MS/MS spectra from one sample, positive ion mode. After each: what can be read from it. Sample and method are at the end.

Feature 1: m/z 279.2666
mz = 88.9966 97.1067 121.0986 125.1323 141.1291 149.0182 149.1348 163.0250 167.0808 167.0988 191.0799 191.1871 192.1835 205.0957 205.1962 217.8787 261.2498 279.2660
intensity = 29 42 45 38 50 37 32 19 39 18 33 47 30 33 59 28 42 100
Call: Best ion formula, uncertain: C19H35O+. Another ion of the same compound would help confirm this. Much of the strong signal is not assigned to this ion. RT = 8.3 min

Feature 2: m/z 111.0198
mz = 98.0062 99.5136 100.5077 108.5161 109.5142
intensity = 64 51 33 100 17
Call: Best ion formula, uncertain: C2H8O3P+. A better scan would help confirm this. Much of the strong signal is not assigned to this ion. RT = 8.2 min

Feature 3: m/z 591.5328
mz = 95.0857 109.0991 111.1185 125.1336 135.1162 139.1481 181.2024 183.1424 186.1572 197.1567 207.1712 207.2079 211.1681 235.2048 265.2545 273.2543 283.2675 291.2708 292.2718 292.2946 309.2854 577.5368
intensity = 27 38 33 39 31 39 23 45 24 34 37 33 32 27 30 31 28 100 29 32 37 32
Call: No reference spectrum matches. No confident formula. Low-mass fragments fit 139.1481 C10H19+, 125.1336 C9H17+, 95.0857 C7H11+. RT = 8.2 min

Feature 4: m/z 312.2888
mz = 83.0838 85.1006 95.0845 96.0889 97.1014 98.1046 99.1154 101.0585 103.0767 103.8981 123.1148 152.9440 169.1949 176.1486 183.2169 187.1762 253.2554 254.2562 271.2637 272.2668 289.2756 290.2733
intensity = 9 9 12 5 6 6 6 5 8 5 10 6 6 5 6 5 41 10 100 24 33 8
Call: Best ion formula, uncertain: C19H38NO2+. Another ion of the same compound would help confirm this. Much of the strong signal is not assigned to this ion. RT = 8.2 min

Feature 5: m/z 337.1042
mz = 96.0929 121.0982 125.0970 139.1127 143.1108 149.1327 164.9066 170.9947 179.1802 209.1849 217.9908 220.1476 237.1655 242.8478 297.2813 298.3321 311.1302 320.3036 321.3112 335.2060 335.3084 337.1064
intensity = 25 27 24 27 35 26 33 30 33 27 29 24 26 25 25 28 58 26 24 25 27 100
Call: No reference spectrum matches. No confident formula. Low-mass fragments fit 149.1327 C11H17+, 139.1127 C9H15O+, 125.0970 C8H13O+. RT = 8.4 min

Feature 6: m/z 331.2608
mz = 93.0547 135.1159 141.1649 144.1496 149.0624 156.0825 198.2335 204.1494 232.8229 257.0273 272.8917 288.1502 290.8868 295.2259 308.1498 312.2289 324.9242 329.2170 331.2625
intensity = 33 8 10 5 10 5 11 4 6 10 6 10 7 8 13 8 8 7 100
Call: Ion formula C20H36NaO2+; adduct and structure open. Another ion of the same compound would help confirm this. RT = 8.2 min

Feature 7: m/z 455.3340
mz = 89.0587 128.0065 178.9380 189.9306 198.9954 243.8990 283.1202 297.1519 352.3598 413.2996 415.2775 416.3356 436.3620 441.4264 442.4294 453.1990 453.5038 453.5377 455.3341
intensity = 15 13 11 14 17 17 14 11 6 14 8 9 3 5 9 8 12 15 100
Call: Best ion formula, uncertain: C24H48NaO6+. Another ion of the same compound would help confirm this. RT = 8.4 min

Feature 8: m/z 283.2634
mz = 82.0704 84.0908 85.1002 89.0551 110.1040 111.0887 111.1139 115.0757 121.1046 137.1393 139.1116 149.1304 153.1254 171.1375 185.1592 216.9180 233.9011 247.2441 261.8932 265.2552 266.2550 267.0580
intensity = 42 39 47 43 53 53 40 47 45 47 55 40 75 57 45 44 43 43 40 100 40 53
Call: Ion formula C18H35O2+; adduct and structure open. Much of the strong signal is not assigned to this ion. RT = 8.4 min

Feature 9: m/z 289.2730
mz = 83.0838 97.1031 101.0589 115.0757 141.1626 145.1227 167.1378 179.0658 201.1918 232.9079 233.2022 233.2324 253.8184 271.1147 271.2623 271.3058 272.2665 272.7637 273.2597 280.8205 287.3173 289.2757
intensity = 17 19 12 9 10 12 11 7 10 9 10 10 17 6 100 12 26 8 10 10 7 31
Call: Best ion formula, uncertain: C17H37O3+. Another ion of the same compound would help confirm this. (p = 0.88). RT = 8.2 min.
Assigned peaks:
289.2757 = precursor
271.2623 = C17H35O2+ (H2O lost)
145.1227 = C8H17O2+ (C9H20O lost)
141.1626 = C10H21+ (C7H16O3 lost)
115.0757 = C6H11O2+ (C11H26O lost)
101.0589 = C5H9O2+ (C12H28O lost)

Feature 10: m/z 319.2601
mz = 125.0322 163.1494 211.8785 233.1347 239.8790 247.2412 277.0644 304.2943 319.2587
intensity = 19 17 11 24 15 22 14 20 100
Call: Ion formula C19H36NaO2+; adduct and structure open. Another ion of the same compound would help confirm this. RT = 8.3 min

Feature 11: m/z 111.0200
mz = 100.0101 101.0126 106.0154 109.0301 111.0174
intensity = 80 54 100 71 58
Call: Best ion formula, uncertain: C2H8O3P+. A better scan would help confirm this. RT = 8.3 min

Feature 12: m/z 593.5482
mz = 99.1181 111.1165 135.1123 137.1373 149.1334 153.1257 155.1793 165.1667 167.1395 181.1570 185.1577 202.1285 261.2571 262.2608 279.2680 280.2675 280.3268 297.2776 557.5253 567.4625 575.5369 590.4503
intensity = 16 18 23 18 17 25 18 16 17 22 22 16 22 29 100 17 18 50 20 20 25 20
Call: Best ion formula, uncertain: C38H73O4+. Much of the strong signal is not assigned to this ion. RT = 8.3 min

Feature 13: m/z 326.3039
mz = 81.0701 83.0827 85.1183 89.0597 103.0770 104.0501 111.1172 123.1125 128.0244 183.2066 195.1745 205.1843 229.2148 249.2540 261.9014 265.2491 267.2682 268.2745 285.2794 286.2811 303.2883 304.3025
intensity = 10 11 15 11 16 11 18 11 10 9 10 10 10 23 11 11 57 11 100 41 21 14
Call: Best ion formula, uncertain: C20H40NO2+. RT = 8.5 min

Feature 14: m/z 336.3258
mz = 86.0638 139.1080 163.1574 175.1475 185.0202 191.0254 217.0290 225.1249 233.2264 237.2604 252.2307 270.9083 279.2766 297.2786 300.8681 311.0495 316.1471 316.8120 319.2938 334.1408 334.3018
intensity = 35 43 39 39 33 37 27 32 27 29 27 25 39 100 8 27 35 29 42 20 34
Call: Best ion formula, uncertain: C22H42NO+. A better scan would help confirm this. Much of the strong signal is not assigned to this ion. RT = 8.3 min

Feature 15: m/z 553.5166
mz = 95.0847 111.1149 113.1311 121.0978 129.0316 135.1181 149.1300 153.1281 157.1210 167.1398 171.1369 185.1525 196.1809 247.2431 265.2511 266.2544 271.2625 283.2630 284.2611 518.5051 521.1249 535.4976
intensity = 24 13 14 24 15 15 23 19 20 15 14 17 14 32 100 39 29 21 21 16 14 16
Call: Best ion formula, uncertain: C35H69O4+. Much of the strong signal is not assigned to this ion. RT = 8.2 min

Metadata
Organism listed for the study: Homo sapiens
MS platform: maXis
Study design: Personal beauty products brought in by volunteers were analysed by LC-MS/MS to catalogue ingredients that later appear on skin. The products were sampled before the study (T0) and when volunteers returned to their normal routine (weeks 7-9). Each run is one product from one volunteer.
Material: personal beauty product
Method: UPLC-Q-TOF maXis positive mode
Title: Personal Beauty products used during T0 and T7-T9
